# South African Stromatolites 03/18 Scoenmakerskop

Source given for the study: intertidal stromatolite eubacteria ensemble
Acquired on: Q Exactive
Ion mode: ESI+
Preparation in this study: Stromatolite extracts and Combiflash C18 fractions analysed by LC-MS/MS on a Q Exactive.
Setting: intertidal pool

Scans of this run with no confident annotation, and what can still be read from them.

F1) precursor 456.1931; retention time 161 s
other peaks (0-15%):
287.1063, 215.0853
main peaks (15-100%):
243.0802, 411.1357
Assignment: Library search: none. Tentative formulas, best first: C22H31N3NaO4S+ (100% of fragment height). Neutral losses: C2H7N to 411.1357.

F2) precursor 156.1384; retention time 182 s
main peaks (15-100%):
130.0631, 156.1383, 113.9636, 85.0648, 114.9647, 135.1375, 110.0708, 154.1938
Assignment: Tentative composition C9H18NO+.

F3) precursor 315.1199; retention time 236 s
other peaks (0-15%):
105.0334 [C7H5O+], 250.9399
main peaks (15-100%):
149.0599 [C9H9O2+], 315.1210 [C16H20NaO5+ (precursor)]
Assignment: C16H20NaO5+; most likely C16H20O5 as [M+Na]+. No structure assigned. A better scan would help confirm this.
Possible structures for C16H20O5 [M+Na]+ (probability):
  2-[2-(2-prop-2-ynoxyethoxy)ethoxy]ethyl benzoate, C#CCOCCOCCOCCOC(=O)c1ccccc1 0.39
  other 0.61

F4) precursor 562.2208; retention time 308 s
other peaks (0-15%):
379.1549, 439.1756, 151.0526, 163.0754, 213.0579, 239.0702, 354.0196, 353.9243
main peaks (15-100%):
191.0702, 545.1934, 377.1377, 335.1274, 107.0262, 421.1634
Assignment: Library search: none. Tentative formulas, best first: C28H37NO9P+ (86% of fragment height); C30H37KNO7+ (86% of fragment height). Neutral losses: NH3 to 545.1934.

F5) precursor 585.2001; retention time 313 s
other peaks (0-15%):
462.1550, 444.1443, 372.1238, 385.0948, 374.1028, 418.1286, 357.1007
main peaks (15-100%):
400.1183, 568.1736 [C26H29F3N3O6S+ loss of NH3], 107.0259 [C2H4FN2O2+]
Assignment: Tentative composition C26H32F3N4O6S+. Another ion of the same compound would help confirm this.

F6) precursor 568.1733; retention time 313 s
other peaks (0-15%):
107.0260 [C2H4FN2O2+], 462.1534, 374.1021, 357.1009, 385.0935, 372.1250, 382.1082, 418.1288
main peaks (15-100%):
400.1183, 568.1746 [C26H29F3N3O6S+ (precursor)]
Assignment: Tentative composition C26H29F3N3O6S+.
Possible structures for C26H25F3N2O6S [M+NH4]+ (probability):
  Cc1c(Cc2ccccc2S(=O)(=O)N2CCOCC2)c(C(=O)C(F)(F)F)c(-c2ccccc2)n1CC(=O)O 0.14
  other 0.86

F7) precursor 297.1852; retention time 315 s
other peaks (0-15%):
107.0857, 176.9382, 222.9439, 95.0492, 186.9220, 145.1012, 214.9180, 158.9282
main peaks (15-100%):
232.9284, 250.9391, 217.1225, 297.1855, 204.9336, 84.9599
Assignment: Tentative composition C20H25O2+. Much of the strong signal is not assigned to this ion.

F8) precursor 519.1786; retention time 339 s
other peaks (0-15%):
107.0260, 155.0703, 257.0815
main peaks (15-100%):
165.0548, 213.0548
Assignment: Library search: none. Tentative formulas, best first: C26H32O9P+ (94% of fragment height). Under C26H32O9P+: main product ions: 257.0815 C15H13O4+, 213.0548 C13H9O3+, 165.0548 C9H9O3+, 155.0703 C8H11O3+.

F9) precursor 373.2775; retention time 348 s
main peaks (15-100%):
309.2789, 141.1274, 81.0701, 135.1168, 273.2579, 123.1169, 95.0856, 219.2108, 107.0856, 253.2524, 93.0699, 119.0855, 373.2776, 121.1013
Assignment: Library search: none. Tentative formulas, best first: C21H41O3S+ (100% of fragment height). Small ions: 141.1274 C9H17O+, 135.1168 C10H15+, 123.1169 C9H15+, 119.0855 C9H11+, 107.0856 C8H11+, 95.0856 C7H11+, 93.0699 C7H9+, 81.0701 C6H9+.

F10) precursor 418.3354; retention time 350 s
other peaks (0-15%):
123.1169 [C9H15+], 95.0857 [C7H11+], 253.2525 [C17H33O+], 219.2106 [C16H27+], 119.0856 [C9H11+], 109.1012 [C8H13+], 83.0857 [C6H11+], 90.9768
main peaks (15-100%):
309.2791 [C20H37O2+], 373.2775 [C21H41O3S+ loss of C2H7N], 141.1274 [C9H17O+], 273.2578 [C20H33+], 135.1168 [C10H15+], 81.0701 [C6H9+]
Assignment: Tentative composition C23H48NO3S+.

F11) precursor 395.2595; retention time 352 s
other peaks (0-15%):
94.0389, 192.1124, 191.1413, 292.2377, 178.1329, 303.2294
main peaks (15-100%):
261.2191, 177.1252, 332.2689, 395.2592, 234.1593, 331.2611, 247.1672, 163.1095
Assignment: Tentative composition C26H35O3+. A better scan would help confirm this.

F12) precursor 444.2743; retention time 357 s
other peaks (0-15%):
444.2726 [C26H38NO5+ (precursor)], 105.0698 [C8H9+], 81.0701 [C6H9+], 107.0857 [C8H11+], 119.0856 [C9H11+], 91.0545 [C7H7+], 135.1169 [C10H15+], 167.0705 [C9H11O3+], 192.2383, 119.1130
main peaks (15-100%):
197.0809 [C10H13O4+], 100.0757 [C5H10NO+], 126.0913 [C7H12NO+], 93.0700 [C7H9+]
Assignment: Tentative composition C26H38NO5+. Likely class: Prenol lipids.

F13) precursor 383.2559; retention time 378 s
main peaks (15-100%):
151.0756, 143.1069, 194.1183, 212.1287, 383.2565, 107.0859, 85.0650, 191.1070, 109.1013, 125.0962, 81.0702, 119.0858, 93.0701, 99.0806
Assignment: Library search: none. Tentative formulas, best first: C20H35N2O5+ (96% of fragment height). If right, neutral C20H34N2O5, [M+H]+. Under C20H35N2O5+: main product ions: 212.1287 C11H18NO3+, 194.1183 C11H16NO2+, 191.1070 C12H15O2+, 151.0756 C9H11O2+, 143.1069 C8H15O2+, 125.0962 C8H13O+, 119.0858 C9H11+, 109.1013 C8H13+, 107.0859 C8H11+, 99.0806 C6H11O+, 93.0701 C7H9+, 85.0650 C5H9O+, 81.0702 C6H9+.

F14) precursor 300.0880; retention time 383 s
other peaks (0-15%):
129.0696 [C10H9+], 90.9672 [C2H3S2+], 252.0839 [C16H14NS+ loss of CH4S], 211.0579 [C14H11S+ loss of C3H7NS], 272.0566 [C15H14NS2+ loss of C2H4], 209.0332
main peaks (15-100%):
158.0095 [C6H8NS2+], 300.0878 [C17H18NS2+ (precursor)], 183.0174 [C8H9NS2+•], 116.9829 [C4H5S2+], 167.9939 [C7H6NS2+], 196.0252 [C9H10NS2+], 234.0410 [C12H12NS2+ loss of C5H6], 91.0544 [C7H7+]
Assignment: Tentative composition C17H18NS2+.

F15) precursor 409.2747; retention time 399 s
other peaks (0-15%):
195.1169 [C15H15+], 209.1329 [C16H17+]
main peaks (15-100%):
143.1069 [C8H15O2+], 125.0962 [C8H13O+], 107.0857 [C8H11+], 95.0494 [C6H7O+], 99.0805 [C6H11O+], 105.0700 [C8H9+], 157.1013 [C12H13+], 81.0702 [C6H9+], 145.1014 [C11H13+], 93.0701 [C7H9+], 119.0856 [C9H11+], 97.1014 [C7H13+]
Assignment: Tentative composition C27H37O3+.

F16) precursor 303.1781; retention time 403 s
other peaks (0-15%):
95.0857 [C7H11+], 165.0738 [C10H13S+], 111.0263 [C6H7S+], 181.1047 [C11H17S+]
main peaks (15-100%):
303.1780 [C19H27OS+ (precursor)], 123.0806 [C8H11O+], 207.1206 [C13H19S+ loss of C6H8O], 215.0892 [C14H15S+ loss of C5H12O], 151.0579 [C9H11S+], 233.0995 [C14H17OS+ loss of C5H10], 285.1674 [C19H25S+ loss of H2O], 223.1155 [C13H19OS+ loss of C6H8], 205.1048 [C13H17S+ loss of C6H10O], 90.9767
Assignment: C19H27OS+; most likely C19H26OS as [M+H]+. No structure assigned.

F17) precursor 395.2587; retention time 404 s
main peaks (15-100%):
119.0857 [C9H11+], 109.1014 [C8H13+], 145.1013 [C11H13+], 157.1015 [C12H13+], 121.1013, 93.0701 [C7H9+], 95.0493 [C6H7O+], 131.0857 [C10H11+], 105.0700 [C8H9+], 173.1327 [C13H17+], 133.1013 [C10H13+], 107.0857 [C8H11+], 171.1170 [C13H15+], 149.0963 [C10H13O+]
Assignment: Tentative composition C26H35O3+.

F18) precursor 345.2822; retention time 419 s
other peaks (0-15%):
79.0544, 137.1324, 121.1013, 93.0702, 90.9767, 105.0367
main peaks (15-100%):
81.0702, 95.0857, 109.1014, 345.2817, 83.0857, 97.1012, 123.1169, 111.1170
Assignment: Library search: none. Tentative formulas, best first: C20H41O2S+ (87% of fragment height). If right, neutral C20H40O2S, [M+H]+. Under C20H41O2S+: main product ions: 137.1324 C10H17+, 123.1169 C9H15+, 111.1170 C8H15+, 109.1014 C8H13+, 105.0367 C4H9OS+, 97.1012 C7H13+, 95.0857 C7H11+, 93.0702 C7H9+, 83.0857 C6H11+, 81.0702 C6H9+, 79.0544 C6H7+.

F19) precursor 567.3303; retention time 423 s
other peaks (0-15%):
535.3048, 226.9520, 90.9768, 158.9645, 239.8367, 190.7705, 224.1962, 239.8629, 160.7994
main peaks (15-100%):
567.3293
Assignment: Tentative composition C32H48NaO7+.

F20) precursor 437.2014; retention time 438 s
other peaks (0-15%):
218.0969 [C16H12N+], 267.1046, 230.0971 [C17H12N+]
main peaks (15-100%):
344.1439 [C26H18N+ loss of C6H7N], 437.2013 [C32H25N2+ (precursor)], 345.1516 [C26H19N+•]
Assignment: C32H25N2+; most likely C32H24N2 as [M+H]+. No structure assigned.

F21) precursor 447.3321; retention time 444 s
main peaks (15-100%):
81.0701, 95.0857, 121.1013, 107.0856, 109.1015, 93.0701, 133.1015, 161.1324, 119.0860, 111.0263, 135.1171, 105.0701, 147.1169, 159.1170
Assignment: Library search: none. Tentative formulas, best first: C24H47O7+ (92% of fragment height). If right, neutral C24H46O7, [M+H]+. Under C24H47O7+: fragments: 161.1324 C12H17+, 159.1170 C12H15+, 147.1169 C11H15+, 135.1171 C10H15+, 133.1015 C10H13+, 119.0860 C9H11+, 109.1015 C8H13+, 107.0856 C8H11+, 105.0701 C8H9+, 95.0857 C7H11+, 93.0701 C7H9+, 81.0701 C6H9+.

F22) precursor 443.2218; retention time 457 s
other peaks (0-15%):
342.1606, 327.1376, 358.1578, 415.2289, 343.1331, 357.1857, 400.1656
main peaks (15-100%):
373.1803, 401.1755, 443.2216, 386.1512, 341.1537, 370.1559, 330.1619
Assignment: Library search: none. Tentative formulas, best first: C29H31O4+ (97% of fragment height); C21H35N2O6S+ (92% of fragment height). Under C29H31O4+: assigned ions: 415.2289 C28H31O3+, 401.1755 C26H25O4+, 373.1803 C25H25O3+, 357.1857 C25H25O2+, 343.1331 C23H19O3+, 341.1537 C24H21O2+, 327.1376 C23H19O2+. Neutral losses: C3H6 to 401.1755.

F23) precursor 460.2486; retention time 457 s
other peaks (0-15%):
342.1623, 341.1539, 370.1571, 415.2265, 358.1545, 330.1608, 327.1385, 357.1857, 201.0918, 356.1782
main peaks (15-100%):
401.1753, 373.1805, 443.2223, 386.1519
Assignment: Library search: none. Tentative formulas, best first: C29H34NO4+ (94% of fragment height); C21H38N3O6S+ (98% of fragment height). Under C29H34NO4+: main product ions: 443.2223 C29H31O4+, 415.2265 C28H31O3+, 401.1753 C26H25O4+, 373.1805 C25H25O3+, 357.1857 C25H25O2+, 341.1539 C24H21O2+, 327.1385 C23H19O2+, 201.0918 C13H13O2+. Neutral losses: NH3 to 443.2223, CH3NO to 415.2265, C3H9N to 401.1753.

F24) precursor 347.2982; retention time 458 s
other peaks (0-15%):
90.9766, 125.1323 [C9H17+], 329.2871 [C20H41OS+ loss of H2O], 220.9323, 185.9621, 139.1150
main peaks (15-100%):
97.1013 [C7H13+], 83.0858 [C6H11+], 347.2998 [C20H43O2S+ (precursor)], 80.9481, 111.1170 [C8H15+], 85.1014 [C6H13+]
Assignment: C20H43O2S+; most likely C20H42O2S as [M+H]+. No structure assigned.

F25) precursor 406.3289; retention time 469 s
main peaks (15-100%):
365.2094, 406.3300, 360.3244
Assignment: Tentative composition C23H45NNaO3+. A better scan would help confirm this.

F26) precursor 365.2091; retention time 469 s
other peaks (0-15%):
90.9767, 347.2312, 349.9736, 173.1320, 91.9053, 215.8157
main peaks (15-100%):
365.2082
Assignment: Composition C22H30NaO3+; not identified further. Another ion of the same compound would help confirm this.

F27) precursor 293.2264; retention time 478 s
other peaks (0-15%):
209.1329 [C16H17+ loss of C6H12], 119.0856 [C9H11+], 169.1019 [C13H13+], 145.1015 [C11H13+], 223.1483 [C17H19+ loss of C5H10], 211.1486 [C16H19+ loss of C6H10], 197.1324 [C15H17+ loss of C7H12], 171.1172 [C13H15+], 81.0703 [C6H9+], 95.0860 [C7H11+], 83.0860 [C6H11+]
main peaks (15-100%):
293.2266 [C22H29+ (precursor)], 237.1652 [C18H21+ loss of C4H8], 109.1013 [C8H13+]
Assignment: Tentative composition C22H29+.

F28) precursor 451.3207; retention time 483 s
other peaks (0-15%):
95.0855 [C7H11+], 255.1388 [C17H19O2+], 203.1074 [C13H15O2+], 217.1234 [C14H17O2+], 177.0910 [C11H13O2+], 215.1063 [C14H15O2+], 85.0648 [C5H9O+]
main peaks (15-100%):
151.0754 [C9H11O2+], 451.3195 [C28H44NaO3+ (precursor)], 191.1069 [C12H15O2+], 189.0913 [C12H13O2+], 109.1013 [C8H13+], 93.0700 [C7H9+], 81.0701 [C6H9+]
Assignment: Tentative composition C28H44NaO3+. Another ion of the same compound would help confirm this.

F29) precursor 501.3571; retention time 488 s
main peaks (15-100%):
187.0755 [C12H11O2+], 213.0547 [C13H9O3+], 185.0597 [C12H9O2+], 447.3252 [C31H43O2+ loss of 3 H2O], 255.1018 [C16H15O3+], 157.0647 [C11H9O+], 465.3334, 239.1065 [C16H15O2+], 83.0859 [C6H11+], 97.1012 [C7H13+], 213.0903 [C14H13O2+], 95.0857 [C7H11+], 265.1219 [C18H17O2+], 81.0701 [C6H9+]
Assignment: Tentative composition C31H49O5+.
